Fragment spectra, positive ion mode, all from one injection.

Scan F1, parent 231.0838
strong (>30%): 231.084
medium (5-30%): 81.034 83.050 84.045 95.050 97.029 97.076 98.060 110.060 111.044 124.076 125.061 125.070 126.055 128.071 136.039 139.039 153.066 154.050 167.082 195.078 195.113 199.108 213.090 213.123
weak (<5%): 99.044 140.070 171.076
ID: Ion formula C8H16NaO6+; adduct and structure open. This scan alone may not settle the call. Eluted at 0.8 min.

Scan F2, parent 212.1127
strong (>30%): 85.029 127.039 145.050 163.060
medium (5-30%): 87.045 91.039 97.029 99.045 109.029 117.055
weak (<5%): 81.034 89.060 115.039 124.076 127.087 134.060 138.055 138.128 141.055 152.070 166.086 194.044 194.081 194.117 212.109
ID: Tentatively Methyl beta-galactoside, COC1OC(CO)C(O)C(O)C1O or a related isomer (C7H14O6, [M+NH4]+). Likely class: Organooxygen compounds. Estimated probability 0.50. Eluted at 0.9 min.
Ranked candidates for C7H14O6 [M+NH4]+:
  Methyl beta-galactoside, COC1OC(CO)C(O)C(O)C1O 0.50
  1-(5-hydroxy-4-methoxy-1,3-dioxan-2-yl)ethane-1,2-diol, COC1OC(C(O)CO)OCC1O 0.11
  none of these 0.39
Peaks:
  85.029 = C4H5O2+
  87.045 = C4H7O2+
  91.039 = C3H7O3+
  97.029 = C5H5O2+
  99.045 = C5H7O2+
  109.029 = C6H5O2+
  117.055 = C5H9O3+ loss of C2H9NO3
  127.039 = C6H7O3+ loss of CH11NO3
  145.050 = C6H9O4+ loss of CH9NO2
  163.060 = C6H11O5+ loss of CH7NO

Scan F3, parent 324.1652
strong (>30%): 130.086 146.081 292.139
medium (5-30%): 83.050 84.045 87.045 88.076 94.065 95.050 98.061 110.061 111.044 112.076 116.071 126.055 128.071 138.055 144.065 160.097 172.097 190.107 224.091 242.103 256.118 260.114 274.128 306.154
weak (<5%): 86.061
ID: Likely formula C13H25NO8 ([M+H]+, ion C13H26NO8+). Likely class: Organooxygen compounds. Estimated probability 0.96. Eluted at 0.9 min.
Peaks:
  83.050 = C5H7O+
  84.045 = C4H6NO+
  86.061 = C4H8NO+
  87.045 = C4H7O2+
  88.076 = C4H10NO+
  94.065 = C6H8N+
  95.050 = C6H7O+
  98.061 = C5H8NO+
  110.061 = C6H8NO+
  111.044 = C6H7O2+
  112.076 = C6H10NO+
  116.071 = C5H10NO2+
  126.055 = C6H8NO2+
  128.071 = C6H10NO2+
  130.086 = C6H12NO2+
  138.055 = C7H8NO2+
  144.065 = C6H10NO3+
  146.081 = C6H12NO3+
  160.097 = C7H14NO3+
  172.097 = C8H14NO3+
  190.107 = C8H16NO4+
  242.103 = C11H16NO5+ loss of C2H10O3
  256.118 = C12H18NO5+ loss of CH8O3
  260.114 = C11H18NO6+ loss of C2H8O2

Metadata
Source given for the study: environmental samples
Mass spectrometer: Q Exactive
Study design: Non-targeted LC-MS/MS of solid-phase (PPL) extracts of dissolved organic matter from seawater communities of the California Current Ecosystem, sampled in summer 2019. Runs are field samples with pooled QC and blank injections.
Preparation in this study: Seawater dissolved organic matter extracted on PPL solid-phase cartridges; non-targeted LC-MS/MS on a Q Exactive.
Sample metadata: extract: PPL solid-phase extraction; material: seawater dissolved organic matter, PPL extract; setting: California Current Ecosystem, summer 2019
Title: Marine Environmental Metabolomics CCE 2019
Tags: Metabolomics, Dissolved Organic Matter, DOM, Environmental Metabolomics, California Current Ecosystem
